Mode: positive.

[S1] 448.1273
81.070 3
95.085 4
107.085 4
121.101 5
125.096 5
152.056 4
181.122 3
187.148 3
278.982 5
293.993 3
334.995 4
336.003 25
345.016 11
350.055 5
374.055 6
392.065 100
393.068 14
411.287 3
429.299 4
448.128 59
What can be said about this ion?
Likely metal adduct ion. (p = 0.50). Elutes at 4.9 min.

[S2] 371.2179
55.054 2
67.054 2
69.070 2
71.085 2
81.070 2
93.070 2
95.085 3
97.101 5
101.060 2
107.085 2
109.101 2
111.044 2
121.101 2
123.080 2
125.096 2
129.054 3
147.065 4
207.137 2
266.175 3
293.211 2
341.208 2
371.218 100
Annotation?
C21H32NaO4+; most likely C21H32O4 as [M+Na]+. No structure assigned. A better scan would help confirm this. (p = 0.79). Elutes at 4.9 min.
Assigned peaks: 55.054 = C4H7+; 67.054 = C5H7+; 69.070 = C5H9+; 71.085 = C5H11+; 81.070 = C6H9+; 93.070 = C7H9+; 95.085 = C7H11+; 97.101 = C7H13+; 101.060 = C5H9O2+; 107.085 = C8H11+; 109.101 = C8H13+; 111.044 = C6H7O2+; 123.080 = C8H11O+; 125.096 = C8H13O+; 129.054 = C6H9O3+; 147.065 = C6H11O4+; 207.137 = C13H19O2+; 293.211 = C18H29O3+ (loss of C3H3NaO); 341.208 = C20H30NaO3+ (loss of CH2O); 371.218 = C21H32NaO4+ precursor

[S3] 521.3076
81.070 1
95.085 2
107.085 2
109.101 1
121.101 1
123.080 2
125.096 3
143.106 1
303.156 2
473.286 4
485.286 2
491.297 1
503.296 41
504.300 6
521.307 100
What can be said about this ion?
C27H46NaO8+; most likely C27H46O8 as [M+Na]+. No structure assigned. (p = 0.76). Elutes at 4.9 min.
Assigned peaks: 95.085 = C7H11+; 107.085 = C8H11+; 123.080 = C8H11O+; 125.096 = C8H13O+; 303.156 = C16H24NaO4+; 473.286 = C26H42NaO6+ (loss of CH4O2); 503.296 = C27H44NaO7+ (loss of H2O); 521.307 = C27H46NaO8+ precursor

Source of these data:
Source: Alternaria
Instrument: Q Exactive
Method: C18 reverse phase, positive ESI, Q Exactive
Time: 3 weeks
Extract: ethyl acetate
Material: fungal culture extract
Project: Chemical and Genetic Fungal Diversity
